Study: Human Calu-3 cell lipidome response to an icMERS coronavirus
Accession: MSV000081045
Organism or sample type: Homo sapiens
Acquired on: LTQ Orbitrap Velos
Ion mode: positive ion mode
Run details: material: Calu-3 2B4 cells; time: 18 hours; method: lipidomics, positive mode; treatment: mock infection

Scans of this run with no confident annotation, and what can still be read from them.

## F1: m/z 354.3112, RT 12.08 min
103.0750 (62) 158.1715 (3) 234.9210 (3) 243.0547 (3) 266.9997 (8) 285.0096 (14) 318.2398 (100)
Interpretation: Likely siloxane background ion. A better scan would help confirm this.

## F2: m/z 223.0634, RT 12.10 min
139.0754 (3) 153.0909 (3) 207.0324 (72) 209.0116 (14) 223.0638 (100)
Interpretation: Likely siloxane background ion.

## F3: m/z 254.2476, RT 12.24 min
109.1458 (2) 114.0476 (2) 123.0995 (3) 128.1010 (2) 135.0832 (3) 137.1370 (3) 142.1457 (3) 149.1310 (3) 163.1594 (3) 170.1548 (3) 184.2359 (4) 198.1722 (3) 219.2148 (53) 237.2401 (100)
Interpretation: The ion is C16H32NO+. A better scan would help confirm this. Much of the strong signal is not assigned to this ion.

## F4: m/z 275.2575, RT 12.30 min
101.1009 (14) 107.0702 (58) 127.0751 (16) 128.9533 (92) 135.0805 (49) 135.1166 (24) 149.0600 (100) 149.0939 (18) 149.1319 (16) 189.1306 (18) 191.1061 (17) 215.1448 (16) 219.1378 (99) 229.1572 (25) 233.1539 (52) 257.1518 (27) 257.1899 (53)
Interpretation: Low-mass fragments fit 107.0702 C4H11O3+.

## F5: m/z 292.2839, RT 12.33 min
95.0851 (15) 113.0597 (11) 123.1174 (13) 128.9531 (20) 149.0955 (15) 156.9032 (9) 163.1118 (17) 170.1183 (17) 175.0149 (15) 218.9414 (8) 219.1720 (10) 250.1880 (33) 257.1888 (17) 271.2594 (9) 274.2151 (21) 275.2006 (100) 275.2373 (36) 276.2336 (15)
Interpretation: Unassigned.

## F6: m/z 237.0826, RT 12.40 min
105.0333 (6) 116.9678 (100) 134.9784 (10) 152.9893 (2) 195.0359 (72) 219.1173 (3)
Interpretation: Probably not a sample metabolite as such: calcium adduct ion, CaC8H21O3S+.

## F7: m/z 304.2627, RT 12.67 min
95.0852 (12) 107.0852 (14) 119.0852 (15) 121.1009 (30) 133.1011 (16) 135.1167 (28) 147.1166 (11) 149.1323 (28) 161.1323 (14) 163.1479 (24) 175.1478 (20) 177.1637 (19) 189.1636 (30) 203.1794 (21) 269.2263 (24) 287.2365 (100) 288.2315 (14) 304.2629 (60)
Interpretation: Likely formula C20H33NO ([M+H]+, ion C20H34NO+). Likely class: Fatty Acyls.
Annotated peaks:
- 95.0852 C7H11+
- 107.0852 C8H11+ (loss of C12H23NO)
- 119.0852 C9H11+ (loss of C11H23NO)
- 121.1009 C9H13+ (loss of C11H21NO)
- 133.1011 C10H13+ (loss of C10H21NO)
- 135.1167 C10H15+ (loss of C10H19NO)
- 147.1166 C11H15+ (loss of C9H19NO)
- 149.1323 C11H17+ (loss of C9H17NO)
- 161.1323 C12H17+ (loss of C8H17NO)
- 163.1479 C12H19+ (loss of C8H15NO)
- 175.1478 C13H19+ (loss of C7H15NO)
- 177.1637 C13H21+ (loss of C7H13NO)
- 189.1636 C14H21+ (loss of C6H13NO)
- 203.1794 C15H23+ (loss of C5H11NO)
- 269.2263 C20H29+ (loss of H2O + NH3)
- 287.2365 C20H31O+ (loss of NH3)
- 288.2315 C19H30NO+ (loss of CH4)
- 304.2629 C20H34NO+ precursor

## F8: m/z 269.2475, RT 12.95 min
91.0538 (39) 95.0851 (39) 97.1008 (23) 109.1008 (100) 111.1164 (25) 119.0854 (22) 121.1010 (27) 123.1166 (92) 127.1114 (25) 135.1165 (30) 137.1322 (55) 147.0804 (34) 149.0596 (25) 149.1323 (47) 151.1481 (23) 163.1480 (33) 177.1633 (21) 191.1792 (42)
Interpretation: Likely formula C17H32O2 ([M+H]+, ion C17H33O2+).
Annotated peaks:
- 91.0538 C7H7+ (loss of C10H26O2)
- 95.0851 C7H11+ (loss of C10H22O2)
- 97.1008 C7H13+ (loss of C10H20O2)
- 109.1008 C8H13+ (loss of C9H20O2)
- 111.1164 C8H15+ (loss of C9H18O2)
- 119.0854 C9H11+ (loss of C8H22O2)
- 121.1010 C9H13+ (loss of C8H20O2)
- 123.1166 C9H15+ (loss of C8H18O2)
- 127.1114 C8H15O+ (loss of C9H18O)
- 135.1165 C10H15+ (loss of C7H18O2)
- 137.1322 C10H17+ (loss of C7H16O2)
- 151.1481 C11H19+ (loss of C6H14O2)
- 191.1792 C14H23+ (loss of C3H10O2)
